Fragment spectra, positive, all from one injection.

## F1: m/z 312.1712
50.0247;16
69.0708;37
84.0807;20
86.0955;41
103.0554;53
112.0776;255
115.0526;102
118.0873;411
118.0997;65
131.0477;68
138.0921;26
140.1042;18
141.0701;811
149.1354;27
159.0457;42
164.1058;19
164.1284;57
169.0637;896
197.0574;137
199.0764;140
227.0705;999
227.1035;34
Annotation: Fragments with one fitting formula: 141.0701 C11H9+, 118.0873 C5H12NO2+. Observed at 0.7 min.

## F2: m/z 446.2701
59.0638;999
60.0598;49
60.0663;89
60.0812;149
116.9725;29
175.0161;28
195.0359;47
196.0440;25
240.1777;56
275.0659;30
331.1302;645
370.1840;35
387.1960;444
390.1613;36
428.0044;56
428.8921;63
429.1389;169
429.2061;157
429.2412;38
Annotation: Precursor loses C3H9N to 387.1960. Fragments with one fitting formula: 60.0812 C3H10N+. Observed at 0.8 min.

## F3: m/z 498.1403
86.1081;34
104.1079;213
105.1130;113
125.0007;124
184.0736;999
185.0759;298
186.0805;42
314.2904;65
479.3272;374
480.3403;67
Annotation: Fragments with one fitting formula: 105.1130 C3H13N4+, 104.1079 C5H14NO+. Often a marker: 104.1079 (choline); isomers are possible. Observed at 1.6 min.

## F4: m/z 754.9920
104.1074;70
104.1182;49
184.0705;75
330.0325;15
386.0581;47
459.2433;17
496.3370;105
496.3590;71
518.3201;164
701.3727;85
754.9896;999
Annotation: Fragments with one fitting formula: 104.1182 C4H14N3+, 104.1074 C5H14NO+. Often a marker: 104.1074 (choline); isomers are possible. Observed at 1.6 min.

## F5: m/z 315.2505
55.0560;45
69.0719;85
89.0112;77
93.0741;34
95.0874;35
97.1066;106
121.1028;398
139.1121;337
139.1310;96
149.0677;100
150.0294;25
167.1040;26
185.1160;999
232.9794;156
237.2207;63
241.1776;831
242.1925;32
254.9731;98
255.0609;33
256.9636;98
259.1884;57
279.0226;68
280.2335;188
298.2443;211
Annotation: Ion formula C18H35O4+; adduct and structure open. A better scan would help confirm this. Observed at 2.4 min.

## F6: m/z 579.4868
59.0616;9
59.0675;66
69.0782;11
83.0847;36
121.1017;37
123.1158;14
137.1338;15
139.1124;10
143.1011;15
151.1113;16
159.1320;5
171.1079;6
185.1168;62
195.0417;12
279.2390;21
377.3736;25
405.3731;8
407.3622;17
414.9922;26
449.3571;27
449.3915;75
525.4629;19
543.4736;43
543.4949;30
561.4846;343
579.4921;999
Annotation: Fragments with one fitting formula: 121.1017 C9H13+, 83.0847 C6H11+. Observed at 3.0 min.

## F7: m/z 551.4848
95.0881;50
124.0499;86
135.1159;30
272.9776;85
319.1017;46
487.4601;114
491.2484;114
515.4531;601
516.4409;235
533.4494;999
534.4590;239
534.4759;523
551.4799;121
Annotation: Precursor loses NH3 to 534.4590. Fragments with one fitting formula: 124.0499 C5H6N3O+. Observed at 4.1 min.

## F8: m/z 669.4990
146.9822;19 (C2H5NaO4P+)
441.9838;6
446.4414;13
475.3817;8
486.4288;264
610.4186;391 (C32H62NNaO6P+ (loss of C3H9N))
618.0006;6
633.1697;9
667.3428;11
667.4019;5
669.4922;999 (C35H71N2NaO6P+ (precursor))
Annotation: Tentatively the lipid SM 30:1;O2 (C35H71N2O6P, [M+Na]+). Observed at 4.3 min.

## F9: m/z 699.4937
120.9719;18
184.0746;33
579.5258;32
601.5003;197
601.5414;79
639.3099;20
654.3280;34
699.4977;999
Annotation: Ion formula probably C37H73NaO8P+. Observed at 4.4 min.

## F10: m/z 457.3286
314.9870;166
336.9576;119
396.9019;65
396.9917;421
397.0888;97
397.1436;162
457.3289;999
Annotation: Ion formula probably C27H46NaO4+. This ion alone may not settle the call. Observed at 4.5 min.

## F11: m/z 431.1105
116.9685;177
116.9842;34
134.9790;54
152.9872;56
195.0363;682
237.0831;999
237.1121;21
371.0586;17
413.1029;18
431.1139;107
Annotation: No annotation. Observed at 5.0 min.

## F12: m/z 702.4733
86.0982;16
125.0006;35
184.0736;999 (C5H15NO4P+)
185.0764;157
684.5533;35
700.3329;29
Annotation: Ion formula probably C37H69NO9P+. Observed at 5.3 min.

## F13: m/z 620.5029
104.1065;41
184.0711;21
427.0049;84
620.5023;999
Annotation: Ion formula probably C34H71NO6P+. Observed at 5.6 min.

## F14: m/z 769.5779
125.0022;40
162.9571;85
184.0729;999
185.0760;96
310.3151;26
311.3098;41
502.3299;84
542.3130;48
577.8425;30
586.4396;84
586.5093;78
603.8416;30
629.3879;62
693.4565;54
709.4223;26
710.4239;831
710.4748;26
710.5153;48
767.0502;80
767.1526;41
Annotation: Ion formula probably C41H83N2NaO7P+. This ion alone may not settle the call. Observed at 5.6 min.

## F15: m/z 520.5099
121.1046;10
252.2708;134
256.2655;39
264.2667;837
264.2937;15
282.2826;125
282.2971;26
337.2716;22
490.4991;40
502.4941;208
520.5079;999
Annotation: Ion formula C34H66NO2+; adduct and structure open. A better scan would help confirm this. Observed at 5.9 min.

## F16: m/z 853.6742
86.0979;5
184.0733;29
185.0764;8
670.5354;5
670.6103;137
736.5640;9 (C41H80NNaO6P+)
746.5896;6
793.5171;49
793.5677;6
794.5072;7
794.5257;25
794.6036;169 (C44H86NNaO7P+ (loss of C3H9N))
795.6328;30
808.5793;6
823.6337;6
836.6032;8
850.9608;10
851.0020;6
851.3127;9
853.6714;999 (C47H95N2NaO7P+ (precursor))
Annotation: Tentatively the lipid SM 42:1;O3 (C47H95N2O7P, [M+Na]+). This ion alone may not settle the call. Observed at 7.5 min.

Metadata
Species: Homo sapiens
Material: plasma
Method: QTOF positive mode
Project: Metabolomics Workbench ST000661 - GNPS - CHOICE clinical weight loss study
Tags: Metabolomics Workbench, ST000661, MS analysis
